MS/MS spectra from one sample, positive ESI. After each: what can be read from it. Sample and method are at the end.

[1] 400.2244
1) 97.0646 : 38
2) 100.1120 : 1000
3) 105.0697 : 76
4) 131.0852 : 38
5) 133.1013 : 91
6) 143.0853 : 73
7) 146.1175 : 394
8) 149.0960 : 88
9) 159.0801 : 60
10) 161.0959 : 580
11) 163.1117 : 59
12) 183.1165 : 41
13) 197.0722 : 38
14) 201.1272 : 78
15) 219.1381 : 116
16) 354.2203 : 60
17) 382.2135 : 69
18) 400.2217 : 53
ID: Fragments with one fitting formula: 163.1117 C11H15O+, 149.0960 C10H13O+, 146.1175 C7H16NO2+, 143.0853 C11H11+, 133.1013 C10H13+, 105.0697 C8H9+, 100.1120 C6H14N+. Ranked ion formulas (unconfirmed): C20H35NO5P+ 0.41; C22H30N3O4+ 0.30. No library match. Retention time: 367 s.

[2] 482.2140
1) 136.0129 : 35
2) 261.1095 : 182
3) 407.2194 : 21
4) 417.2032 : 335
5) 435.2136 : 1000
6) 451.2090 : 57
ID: Ranked ion formulas (unconfirmed): C25H33NNaO7+ 0.51. If right, neutral C25H33NO7, [M+Na]+. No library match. Retention time: 341 s.

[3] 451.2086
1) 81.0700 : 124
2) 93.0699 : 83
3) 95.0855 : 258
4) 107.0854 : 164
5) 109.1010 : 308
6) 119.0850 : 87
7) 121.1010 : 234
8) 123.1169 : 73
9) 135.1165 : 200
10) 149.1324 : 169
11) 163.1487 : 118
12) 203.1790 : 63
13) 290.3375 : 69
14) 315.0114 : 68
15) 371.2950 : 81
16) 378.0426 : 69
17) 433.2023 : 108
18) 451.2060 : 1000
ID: Fragments with one fitting formula: 163.1487 C12H19+, 149.1324 C11H17+, 135.1165 C10H15+, 123.1169 C9H15+, 121.1010 C9H13+, 119.0850 C9H11+, 109.1010 C8H13+, 107.0854 C8H11+, 95.0855 C7H11+, 93.0699 C7H9+, 81.0700 C6H9+. Ranked ion formulas (unconfirmed): C25H32NaO6+ 0.18. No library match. Retention time: 338 s.

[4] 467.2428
1) 81.0702 : 291 "C6H9+"
2) 93.0698 : 338 "C7H9+"
3) 95.0853 : 493 "C7H11+"
4) 107.0853 : 326 "C8H11+"
5) 109.1010 : 328 "C8H13+"
6) 119.0853 : 272 "C9H11+"
7) 121.0645 : 291 "C8H9O+"
8) 121.1011 : 481 "C9H13+"
9) 133.1011 : 328 "C10H13+"
10) 135.0804 : 1000 "C9H11O+"
11) 135.1167 : 328 "C10H15+"
12) 137.0960 : 323 "C9H13O+"
13) 145.1013 : 350 "C11H13+"
14) 149.0960 : 333 "C10H13O+"
15) 159.1164 : 323 "C12H15+"
16) 191.1792 : 657 "C14H23+"
17) 417.2029 : 314
18) 435.2139 : 827
ID: Best ion formula, uncertain: C28H35O6+. This ion alone may not settle the call. Retention time: 333 s.

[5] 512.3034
1) 81.0700 : 218 "C6H9+"
2) 95.0855 : 325 "C7H11+"
3) 109.1011 : 282 "C8H13+"
4) 121.1013 : 191 "C9H13+"
5) 123.1167 : 245 "C9H15+"
6) 135.1167 : 163 "C10H15+"
7) 140.0705 : 277 "C7H10NO2+"
8) 149.1326 : 215 "C11H17+"
9) 210.1480 : 151 "C12H20NO2+"
10) 222.1489 : 161 "C13H20NO2+"
11) 277.1046 : 265 "C19H17S+"
12) 278.2111 : 319 "C17H28NO2+"
13) 290.2107 : 421 "C18H28NO2+"
14) 318.2423 : 181 "C20H32NO2+"
15) 414.3362 : 774 "C27H44NO2+ (loss of H2O4S)"
16) 428.2311 : 218
17) 432.3465 : 695 "C27H46NO3+ (loss of SO3)"
18) 465.2244 : 1000
ID: Best ion formula, uncertain: C27H46NO6S+. Retention time: 348 s.

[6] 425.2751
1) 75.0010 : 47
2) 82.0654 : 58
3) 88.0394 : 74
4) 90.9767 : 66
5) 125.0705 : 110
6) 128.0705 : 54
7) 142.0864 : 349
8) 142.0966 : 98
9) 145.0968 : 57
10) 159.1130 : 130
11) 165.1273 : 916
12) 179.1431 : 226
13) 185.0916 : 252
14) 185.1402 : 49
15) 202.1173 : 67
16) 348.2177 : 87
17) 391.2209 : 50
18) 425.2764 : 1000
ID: Fragments with one fitting formula: 165.1273 C11H17O+, 159.1130 C7H15N2O2+, 145.0968 C6H13N2O2+, 142.0864 C7H12NO2+, 128.0705 C6H10NO2+, 88.0394 C3H6NO2+, 82.0654 C5H8N+. Ranked ion formulas (unconfirmed): C21H37N4O5+ 0.26. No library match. Retention time: 278 s.

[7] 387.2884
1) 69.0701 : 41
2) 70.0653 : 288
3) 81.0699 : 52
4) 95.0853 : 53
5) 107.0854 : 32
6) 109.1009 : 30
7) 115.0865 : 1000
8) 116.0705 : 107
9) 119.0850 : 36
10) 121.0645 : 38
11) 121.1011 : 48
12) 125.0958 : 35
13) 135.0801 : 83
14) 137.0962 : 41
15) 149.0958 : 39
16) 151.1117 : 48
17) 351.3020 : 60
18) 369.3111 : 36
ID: Fragments with one fitting formula: 135.0801 C9H11O+, 116.0705 C5H10NO2+, 115.0865 C5H11N2O+, 95.0853 C7H11+, 81.0699 C6H9+, 70.0653 C4H8N+. No confident formula. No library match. Retention time: 335 s.

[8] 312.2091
1) 79.0543 : 59 "C6H7+"
2) 105.0698 : 78 "C8H9+"
3) 115.0307 : 70 "C6H8Cl+"
4) 125.1198 : 100
5) 133.1009 : 114 "C10H13+"
6) 138.1281 : 41 "C9H16N+"
7) 150.1280 : 110 "C10H16N+"
8) 164.1431 : 162 "C11H18N+"
9) 165.1506 : 67
10) 294.1977 : 1000 "C18H29ClN+ (loss of H2O)"
11) 312.2081 : 558 "precursor"
ID: Best ion formula, uncertain: C18H31ClNO+. Retention time: 305 s.

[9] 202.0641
1) 59.0607 : 25
2) 95.0604 : 22
3) 97.0764 : 24
4) 98.0059 : 26
5) 100.0213 : 37 "C4H6NS+"
6) 114.0371 : 67 "C5H8NS+ (loss of C2H4N2O2)"
7) 115.0323 : 20
8) 123.0792 : 26
9) 127.0322 : 41 "C5H7N2S+ (loss of C2H5NO2)"
10) 128.0401 : 808
11) 129.0479 : 42 "C5H9N2S+ (loss of C2H3NO2)"
12) 139.0323 : 101 "C6H7N2S+ (loss of CH5NO2)"
13) 141.0479 : 711 "C6H9N2S+ (loss of CH3NO2)"
14) 156.0588 : 239 "C6H10N3S+ (loss of CH2O2)"
15) 157.0430 : 58 "C6H9N2OS+ (loss of CH3NO)"
16) 167.0271 : 75 "C7H7N2OS+ (loss of H2O + NH3)"
17) 185.0378 : 473 "C7H9N2O2S+ (loss of NH3)"
18) 202.0642 : 1000 "precursor"
ID: [M+H]+ of C7H11N3O2S; best candidate, uncertain: Ovothiol A, Cn1cnc(S)c1CC(N)C(=O)O. Class: Carboxylic acids and derivatives. Retention time: 319 s.
Possible structures for C7H11N3O2S [M+H]+ (probability): Ovothiol A, Cn1cnc(S)c1CC(N)C(=O)O 54%; Cn1cnc(CC(N)C(=O)O)c1S 9%; Cn1c(CC(N)C(=O)O)c[nH]c1=S 5%; something else 32%

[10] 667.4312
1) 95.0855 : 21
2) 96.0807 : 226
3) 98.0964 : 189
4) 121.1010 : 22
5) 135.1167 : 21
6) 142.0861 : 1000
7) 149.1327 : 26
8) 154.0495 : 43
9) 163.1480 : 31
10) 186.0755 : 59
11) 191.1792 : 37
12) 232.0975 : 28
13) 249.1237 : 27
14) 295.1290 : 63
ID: Fragments with one fitting formula: 142.0861 C7H12NO2+, 98.0964 C6H12N+, 96.0807 C6H10N+. Ranked ion formulas (unconfirmed): C39H59N2O7+ 0.21. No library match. Retention time: 365 s.

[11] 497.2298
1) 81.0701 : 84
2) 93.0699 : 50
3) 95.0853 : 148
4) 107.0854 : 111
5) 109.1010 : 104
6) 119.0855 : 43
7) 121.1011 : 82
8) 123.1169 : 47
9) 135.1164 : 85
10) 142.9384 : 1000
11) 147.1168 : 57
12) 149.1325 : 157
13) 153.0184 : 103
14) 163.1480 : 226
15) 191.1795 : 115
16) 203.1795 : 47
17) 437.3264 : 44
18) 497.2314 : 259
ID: Fragments with one fitting formula: 163.1480 C12H19+, 149.1325 C11H17+, 147.1168 C11H15+, 135.1164 C10H15+, 121.1011 C9H13+, 109.1010 C8H13+, 107.0854 C8H11+, 95.0853 C7H11+, 81.0701 C6H9+. No confident formula. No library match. Retention time: 364 s.

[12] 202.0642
1) 59.0607 : 16
2) 96.0679 : 15
3) 97.0759 : 24
4) 98.0059 : 25
5) 100.0215 : 24
6) 114.0370 : 36 "C5H8NS+ (loss of C2H4N2O2)"
7) 115.0323 : 26
8) 123.0791 : 31
9) 127.0322 : 38 "C5H7N2S+ (loss of C2H5NO2)"
10) 128.0401 : 673
11) 129.0479 : 45 "C5H9N2S+ (loss of C2H3NO2)"
12) 139.0324 : 86 "C6H7N2S+ (loss of CH5NO2)"
13) 141.0479 : 617 "C6H9N2S+ (loss of CH3NO2)"
14) 156.0587 : 214 "C6H10N3S+ (loss of CH2O2)"
15) 157.0432 : 61 "C6H9N2OS+ (loss of CH3NO)"
16) 167.0274 : 73 "C7H7N2OS+ (loss of H2O + NH3)"
17) 185.0376 : 461 "C7H9N2O2S+ (loss of NH3)"
18) 202.0642 : 1000 "precursor"
ID: [M+H]+ of C7H11N3O2S; best candidate, uncertain: Ovothiol A, Cn1cnc(S)c1CC(N)C(=O)O. Retention time: 263 s.
Possible structures for C7H11N3O2S [M+H]+ (probability): Ovothiol A, Cn1cnc(S)c1CC(N)C(=O)O 54%; Cn1cnc(CC(N)C(=O)O)c1S 9%; Cn1c(CC(N)C(=O)O)c[nH]c1=S 5%; something else 32%

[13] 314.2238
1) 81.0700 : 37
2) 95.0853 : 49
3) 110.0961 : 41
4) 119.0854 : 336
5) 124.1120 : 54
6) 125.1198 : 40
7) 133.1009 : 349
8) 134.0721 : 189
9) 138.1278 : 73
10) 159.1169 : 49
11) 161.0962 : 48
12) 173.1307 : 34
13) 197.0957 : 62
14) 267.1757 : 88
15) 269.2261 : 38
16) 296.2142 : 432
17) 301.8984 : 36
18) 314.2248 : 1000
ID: Precursor loses H2O to 296.2142. Fragments with one fitting formula: 159.1169 C12H15+, 138.1278 C9H16N+, 133.1009 C10H13+, 124.1120 C8H14N+, 119.0854 C9H11+, 110.0961 C7H12N+, 95.0853 C7H11+, 81.0700 C6H9+. Ranked ion formulas (unconfirmed): C18H33ClNO+ 0.11. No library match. Retention time: 319 s.

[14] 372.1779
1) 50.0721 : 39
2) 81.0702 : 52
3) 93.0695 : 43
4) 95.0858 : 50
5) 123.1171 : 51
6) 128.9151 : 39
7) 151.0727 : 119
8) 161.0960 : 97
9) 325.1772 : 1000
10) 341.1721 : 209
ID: Fragments with one fitting formula: 123.1171 C9H15+, 81.0702 C6H9+. Ranked ion formulas (unconfirmed): C19H27NNaO5+ 0.19. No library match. Retention time: 331 s.

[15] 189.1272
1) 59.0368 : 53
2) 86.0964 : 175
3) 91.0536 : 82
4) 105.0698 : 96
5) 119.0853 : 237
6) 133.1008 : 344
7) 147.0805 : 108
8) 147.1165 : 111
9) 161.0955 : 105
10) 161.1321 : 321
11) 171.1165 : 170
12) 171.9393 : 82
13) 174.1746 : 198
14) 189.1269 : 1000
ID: Precursor loses H2O to 171.1165, CO to 161.1321, C2H2O to 147.1165, C3H6 to 147.0805. Fragments with one fitting formula: 171.1165 C13H15+, 161.1321 C12H17+, 147.1165 C11H15+, 133.1008 C10H13+, 119.0853 C9H11+, 105.0698 C8H9+, 91.0536 C7H7+. No confident formula. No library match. Retention time: 273 s.

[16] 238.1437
1) 149.0594 : 63 "C9H9O2+ (loss of C4H11NO)"
2) 178.1223 : 1000 "C11H16NO+ (loss of C2H4O2)"
3) 208.2441 : 54
4) 238.1430 : 724 "precursor"
ID: C13H20NO3+; most likely C13H19NO3 as [M+H]+. No structure assigned. Retention time: 282 s.

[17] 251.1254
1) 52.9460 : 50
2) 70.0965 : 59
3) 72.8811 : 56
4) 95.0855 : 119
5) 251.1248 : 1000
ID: Best ion formula, uncertain: C12H20NaO4+. Retention time: 281 s.

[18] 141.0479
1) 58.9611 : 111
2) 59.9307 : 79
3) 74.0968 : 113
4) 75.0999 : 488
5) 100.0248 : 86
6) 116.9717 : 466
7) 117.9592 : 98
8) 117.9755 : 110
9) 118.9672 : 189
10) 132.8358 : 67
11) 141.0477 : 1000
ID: Best ion formula, uncertain: C6H9N2S+. May be an in-source fragment. Retention time: 308 s.

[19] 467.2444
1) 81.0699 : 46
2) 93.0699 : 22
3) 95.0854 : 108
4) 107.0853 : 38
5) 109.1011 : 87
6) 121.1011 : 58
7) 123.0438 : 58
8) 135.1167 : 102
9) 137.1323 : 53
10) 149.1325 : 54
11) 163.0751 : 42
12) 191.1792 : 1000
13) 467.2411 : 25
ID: Fragments with one fitting formula: 149.1325 C11H17+, 137.1323 C10H17+, 135.1167 C10H15+, 123.0438 C7H7O2+, 121.1011 C9H13+, 109.1011 C8H13+, 95.0854 C7H11+. Ranked ion formulas (unconfirmed): C28H35O6+ 0.19. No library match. Retention time: 356 s.

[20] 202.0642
1) 59.0608 : 37
2) 95.0602 : 30
3) 96.0680 : 22
4) 97.0762 : 35
5) 98.0057 : 41 "C4H4NS+"
6) 106.0478 : 25
7) 114.0370 : 67 "C5H8NS+ (loss of C2H4N2O2)"
8) 115.0324 : 32
9) 127.0325 : 78 "C5H7N2S+ (loss of C2H5NO2)"
10) 128.0401 : 952
11) 129.0480 : 59 "C5H9N2S+ (loss of C2H3NO2)"
12) 139.0322 : 129 "C6H7N2S+ (loss of CH5NO2)"
13) 141.0479 : 867 "C6H9N2S+ (loss of CH3NO2)"
14) 156.0589 : 343 "C6H10N3S+ (loss of CH2O2)"
15) 157.0425 : 45 "C6H9N2OS+ (loss of CH3NO)"
16) 167.0273 : 66 "C7H7N2OS+ (loss of H2O + NH3)"
17) 185.0377 : 521 "C7H9N2O2S+ (loss of NH3)"
18) 202.0642 : 1000 "precursor"
ID: [M+H]+ of C7H11N3O2S; best candidate, uncertain: Ovothiol A, Cn1cnc(S)c1CC(N)C(=O)O. Class: Carboxylic acids and derivatives. Retention time: 296 s.
Possible structures for C7H11N3O2S [M+H]+ (probability): Ovothiol A, Cn1cnc(S)c1CC(N)C(=O)O 54%; Cn1cnc(CC(N)C(=O)O)c1S 9%; Cn1c(CC(N)C(=O)O)c[nH]c1=S 5%; something else 32%

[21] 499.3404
1) 69.0701 : 149 "C5H9+"
2) 81.0700 : 161 "C6H9+"
3) 93.0699 : 133 "C7H9+"
4) 95.0855 : 506 "C7H11+"
5) 107.0855 : 246 "C8H11+"
6) 109.1010 : 428 "C8H13+"
7) 121.1010 : 239 "C9H13+"
8) 123.1167 : 216 "C9H15+"
9) 135.1165 : 297 "C10H15+"
10) 142.9385 : 380
11) 147.1168 : 131 "C11H15+"
12) 149.1325 : 542 "C11H17+"
13) 153.0177 : 151 "C7H5O4+"
14) 163.1480 : 1000 "C12H19+"
15) 171.0289 : 248 "C7H7O5+"
16) 177.1639 : 157 "C13H21+"
17) 191.1792 : 230 "C14H23+"
18) 499.3415 : 456 "precursor"
ID: Best ion formula, uncertain: C31H47O5+. Retention time: 372 s.

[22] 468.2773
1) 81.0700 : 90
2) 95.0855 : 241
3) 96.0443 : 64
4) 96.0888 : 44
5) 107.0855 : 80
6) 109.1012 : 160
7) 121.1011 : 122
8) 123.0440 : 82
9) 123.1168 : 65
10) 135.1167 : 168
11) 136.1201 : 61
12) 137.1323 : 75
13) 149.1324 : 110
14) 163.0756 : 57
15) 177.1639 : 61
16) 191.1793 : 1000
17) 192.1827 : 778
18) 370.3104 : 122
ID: Fragments with one fitting formula: 149.1324 C11H17+, 137.1323 C10H17+, 135.1167 C10H15+, 123.1168 C9H15+, 123.0440 C7H7O2+, 121.1011 C9H13+, 109.1012 C8H13+, 107.0855 C8H11+, 96.0443 C5H6NO+, 95.0855 C7H11+, 81.0700 C6H9+. No confident formula. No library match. Retention time: 353 s.

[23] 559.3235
1) 57.0339 : 153 "C3H5O+"
2) 57.0704 : 487 "C4H9+"
3) 71.0858 : 565 "C5H11+"
4) 75.0442 : 911 "C3H7O2+"
5) 81.0336 : 149 "C5H5O+"
6) 83.0855 : 43 "C6H11+"
7) 85.1012 : 461 "C6H13+"
8) 97.1015 : 76 "C7H13+"
9) 98.9841 : 1000 "H4O4P+"
10) 99.1168 : 49 "C7H15+"
11) 109.0285 : 248 "C6H5O2+"
12) 127.0386 : 266 "C6H7O3+"
13) 145.0492 : 95 "C6H9O4+"
14) 155.0104 : 91 "C3H8O5P+"
15) 173.0207 : 126 "C3H10O6P+"
16) 261.0369 : 349 "C6H14O9P+"
17) 299.2941 : 200 "C19H39O2+"
18) 397.2720 : 86 "C19H42O6P+"
ID: Tentatively the lipid LPI O-16:0 (C25H51O11P, [M+H]+). Retention time: 352 s.

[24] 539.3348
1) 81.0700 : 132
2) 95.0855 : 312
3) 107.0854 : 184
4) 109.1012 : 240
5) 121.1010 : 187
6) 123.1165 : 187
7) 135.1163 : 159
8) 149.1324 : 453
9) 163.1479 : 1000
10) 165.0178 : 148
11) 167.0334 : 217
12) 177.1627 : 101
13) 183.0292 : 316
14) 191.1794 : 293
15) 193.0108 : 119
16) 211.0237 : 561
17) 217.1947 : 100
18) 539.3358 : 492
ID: Ranked ion formulas (unconfirmed): C26H52O9P+ 0.72; C33H47O6+ 0.17. If right, neutral C26H51O9P, [M+H]+. Assuming C26H52O9P+: peaks explained: 217.1947 C16H25+, 211.0237 C9H7O6+, 193.0108 C2H10O8P+, 191.1794 C14H23+, 183.0292 C8H7O5+, 177.1627 C13H21+, 167.0334 C8H7O4+, 165.0178 C8H5O4+, 163.1479 C12H19+, 149.1324 C11H17+, 135.1163 C10H15+, 123.1165 C9H15+, 121.1010 C9H13+, 109.1012 C8H13+, 107.0854 C8H11+, 95.0855 C7H11+, 81.0700 C6H9+. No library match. Retention time: 372 s.

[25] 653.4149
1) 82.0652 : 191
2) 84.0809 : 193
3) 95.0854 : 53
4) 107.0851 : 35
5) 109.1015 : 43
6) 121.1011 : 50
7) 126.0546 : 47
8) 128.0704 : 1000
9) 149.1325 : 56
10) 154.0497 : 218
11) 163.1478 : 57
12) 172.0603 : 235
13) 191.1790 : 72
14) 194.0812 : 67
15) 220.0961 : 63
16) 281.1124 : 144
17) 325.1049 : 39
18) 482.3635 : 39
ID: Fragments with one fitting formula: 163.1478 C12H19+, 154.0497 C7H8NO3+, 149.1325 C11H17+, 128.0704 C6H10NO2+, 95.0854 C7H11+, 84.0809 C5H10N+, 82.0652 C5H8N+. Ranked ion formulas (unconfirmed): C38H57N2O7+ 0.20. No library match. Retention time: 363 s.

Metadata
Source given for the study: environmental samples
Acquired on: Q Exactive
Sample: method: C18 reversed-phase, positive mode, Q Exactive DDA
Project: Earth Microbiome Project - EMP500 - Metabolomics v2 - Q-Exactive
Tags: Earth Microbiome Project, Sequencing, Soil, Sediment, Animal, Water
